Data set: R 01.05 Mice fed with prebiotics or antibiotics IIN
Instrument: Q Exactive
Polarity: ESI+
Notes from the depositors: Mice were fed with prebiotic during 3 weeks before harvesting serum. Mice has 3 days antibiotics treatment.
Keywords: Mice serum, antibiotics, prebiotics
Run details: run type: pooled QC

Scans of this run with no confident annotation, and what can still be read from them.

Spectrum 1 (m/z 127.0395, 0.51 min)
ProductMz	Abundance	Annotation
53.0395	2218	C4H5+
55.0188	2330	C3H3O+
55.0551	942	C4H7+
57.0344	988	C3H5O+
59.0500	484
62.0228	427
67.0551	1163
71.0500	2800	C4H7O+
79.0550	1191
81.0343	3716	C5H5O+
81.0707	4875
83.0500	603	C5H7O+
85.0292	1005	C4H5O2+
85.0655	692
106.1386	400
109.0290	4497	C6H5O2+
109.0653	1089
114.9310	475
127.0394	10000	precursor
Interpretation: Ion formula C6H7O3+; adduct and structure open.

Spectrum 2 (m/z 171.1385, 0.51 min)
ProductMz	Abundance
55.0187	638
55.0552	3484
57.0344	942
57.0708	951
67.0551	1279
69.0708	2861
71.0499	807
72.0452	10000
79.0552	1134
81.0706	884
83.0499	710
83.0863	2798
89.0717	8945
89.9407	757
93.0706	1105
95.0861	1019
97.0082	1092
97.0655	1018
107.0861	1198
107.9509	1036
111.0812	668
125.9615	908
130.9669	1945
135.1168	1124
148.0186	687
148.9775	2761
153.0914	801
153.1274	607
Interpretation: Ion C10H19O2+, likely [M+H]+ of C10H18O2; structure open.

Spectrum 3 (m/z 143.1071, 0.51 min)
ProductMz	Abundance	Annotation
55.0189	2748	C3H3O+
55.0551	10000	C4H7+
56.9432	2245
69.0343	4733	C4H5O+
69.0708	2603	C5H9+
79.0547	2546	C6H7+
86.0613	2082
93.0372	2700
97.0086	4248
97.0657	2947	C6H9O+
116.9723	2221
120.0239	7957
125.0607	2332
125.0966	3012	C8H13O+
143.1073	4505	precursor
Interpretation: Ion C8H15O2+, likely [M+H]+ of C8H14O2; structure open.
Chance of each structure for C8H14O2 [M+H]+: ethyl 2-hexenoate, CCCC=CC(=O)OCC: 0.21; Ethyl 2-methyl-4-pentenoate, C=CCC(C)C(=O)OCC: 0.09; 6-ethoxy-2-methyl-3,6-dihydro-2H-pyran, CCOC1C=CCC(C)O1: 0.04; other: 0.66

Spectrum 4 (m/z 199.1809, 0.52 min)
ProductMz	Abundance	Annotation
55.0551	2788	C4H7+
55.9353	4570
57.0709	1743	C4H9+
67.0550	1359	C5H7+
69.0707	2520	C5H9+
71.0500	1065	C4H7O+
72.0452	844	C3H6NO+
72.9379	975
74.0973	10000	C4H12N+
79.0550	952	C6H7+
81.0706	2534	C6H9+
83.0863	2369	C6H11+
85.0653	845	C5H9O+
88.9690	1194
93.0705	750	C7H9+
95.0862	1151	C7H11+
97.1017	665	C7H13+
100.0763	2612	C5H10NO+
121.1014	1065	C9H13+
125.0031	1270
125.9614	760
128.9512	4326
135.9455	1313
146.9616	2832
153.9561	1100
158.9616	1775
163.1484	917
199.1839	1991
Interpretation: Best ion formula, uncertain: C11H23N2O+.
Chance of each structure for C11H22N2O [M+H]+: 3-cyclohexyl-1,1-diethylurea, CCN(CC)C(=O)NC1CCCCC1: 0.35; other: 0.65

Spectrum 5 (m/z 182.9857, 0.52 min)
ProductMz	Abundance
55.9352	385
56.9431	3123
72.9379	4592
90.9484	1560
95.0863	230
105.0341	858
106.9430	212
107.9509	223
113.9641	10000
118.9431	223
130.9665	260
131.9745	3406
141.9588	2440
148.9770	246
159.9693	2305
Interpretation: Reads as inorganic or metal-containing ion.

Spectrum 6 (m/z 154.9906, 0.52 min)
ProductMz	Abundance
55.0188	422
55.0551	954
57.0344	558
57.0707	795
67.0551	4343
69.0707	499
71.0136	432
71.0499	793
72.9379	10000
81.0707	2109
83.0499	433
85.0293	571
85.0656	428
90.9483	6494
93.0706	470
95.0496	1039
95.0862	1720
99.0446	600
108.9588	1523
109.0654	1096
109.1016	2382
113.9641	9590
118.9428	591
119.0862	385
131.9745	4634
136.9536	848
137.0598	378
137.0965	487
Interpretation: Reads as iron adduct ion (FeC4H7N2O+).

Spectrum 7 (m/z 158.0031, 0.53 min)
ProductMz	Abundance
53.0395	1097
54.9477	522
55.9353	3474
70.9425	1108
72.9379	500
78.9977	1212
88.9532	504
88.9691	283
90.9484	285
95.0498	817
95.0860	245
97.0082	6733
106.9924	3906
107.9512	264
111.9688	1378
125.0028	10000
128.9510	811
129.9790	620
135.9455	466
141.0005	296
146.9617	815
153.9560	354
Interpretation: No confident formula. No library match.

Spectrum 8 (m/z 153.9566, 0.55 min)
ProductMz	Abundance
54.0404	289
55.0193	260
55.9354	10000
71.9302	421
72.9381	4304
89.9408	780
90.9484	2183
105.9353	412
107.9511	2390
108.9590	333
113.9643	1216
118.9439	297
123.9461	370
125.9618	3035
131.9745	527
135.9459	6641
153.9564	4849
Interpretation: Reads as inorganic or metal-containing ion.

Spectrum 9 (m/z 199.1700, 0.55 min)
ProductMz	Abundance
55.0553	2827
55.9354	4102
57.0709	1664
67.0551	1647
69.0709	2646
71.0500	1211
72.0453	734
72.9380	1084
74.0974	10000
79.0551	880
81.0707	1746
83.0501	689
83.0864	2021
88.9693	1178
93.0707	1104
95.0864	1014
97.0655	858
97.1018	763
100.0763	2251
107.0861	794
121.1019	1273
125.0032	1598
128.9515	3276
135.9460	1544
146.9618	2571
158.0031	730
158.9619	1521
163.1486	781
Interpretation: Ion C12H23O2+, likely [M+H]+ of C12H22O2; structure open. Some main peaks are unassigned, so the spectrum may be mixed.

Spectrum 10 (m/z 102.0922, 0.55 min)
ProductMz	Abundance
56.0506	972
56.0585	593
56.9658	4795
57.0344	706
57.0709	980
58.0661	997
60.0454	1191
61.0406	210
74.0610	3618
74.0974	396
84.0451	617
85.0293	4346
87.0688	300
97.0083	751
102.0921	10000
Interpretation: Best ion formula, uncertain: C5H12NO+.

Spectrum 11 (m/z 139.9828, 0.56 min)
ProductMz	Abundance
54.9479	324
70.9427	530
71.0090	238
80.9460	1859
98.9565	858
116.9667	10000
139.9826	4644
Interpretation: Reads as inorganic or metal-containing ion.

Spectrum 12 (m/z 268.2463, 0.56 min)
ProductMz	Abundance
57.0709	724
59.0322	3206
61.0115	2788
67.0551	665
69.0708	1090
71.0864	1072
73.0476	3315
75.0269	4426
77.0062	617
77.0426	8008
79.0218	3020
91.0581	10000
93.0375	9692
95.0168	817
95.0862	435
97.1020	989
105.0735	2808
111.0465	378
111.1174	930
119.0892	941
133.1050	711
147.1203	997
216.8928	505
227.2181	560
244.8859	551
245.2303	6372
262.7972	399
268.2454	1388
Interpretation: No confident formula. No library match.

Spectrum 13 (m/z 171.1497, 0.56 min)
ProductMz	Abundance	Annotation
55.0188	677	C3H3O+
55.0553	4153	C4H7+
57.0345	1157	C3H5O+
57.0708	903	C4H9+
67.0551	1028	C5H7+
69.0708	3093	C5H9+
71.0499	1103	C4H7O+
72.0453	10000	C3H6NO+
79.0550	959	C6H7+
81.0707	715	C6H9+
83.0499	668	C5H7O+
83.0863	2419	C6H11+
89.0718	8306	C3H9N2O+
89.9408	633
93.0707	1248	C7H9+
95.0862	798	C7H11+
97.0083	959
97.0655	989	C6H9O+
107.0863	1603	C8H11+
107.9512	991
111.0810	656	C7H11O+
125.9613	1176
130.9670	1421
135.1171	1120
148.0190	770
148.9775	3140
153.0917	944
171.1497	8320	precursor
Interpretation: Ion C9H19N2O+, likely [M+H]+ of C9H18N2O; structure open.
Chance of each structure for C9H18N2O [M+H]+: 3-Cyclohexyl-1,1-dimethylurea, CN(C)C(=O)NC1CCCCC1: 0.10; other: 0.90

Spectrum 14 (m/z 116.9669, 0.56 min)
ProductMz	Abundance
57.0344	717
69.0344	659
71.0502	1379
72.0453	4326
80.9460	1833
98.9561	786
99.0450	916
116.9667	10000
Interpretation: Losses from the precursor: H2O to 98.9561, 2 H2O to 80.9460. No confident formula. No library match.

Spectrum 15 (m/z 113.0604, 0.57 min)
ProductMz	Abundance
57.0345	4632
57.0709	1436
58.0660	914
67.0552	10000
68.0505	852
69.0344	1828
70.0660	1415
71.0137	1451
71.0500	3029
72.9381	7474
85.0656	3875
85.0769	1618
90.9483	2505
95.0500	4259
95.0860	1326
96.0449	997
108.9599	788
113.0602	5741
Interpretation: Losses from the precursor: H2O to 95.0500, CO to 85.0656, C2H2O to 71.0500, CH2O2 to 67.0552. No confident formula. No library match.
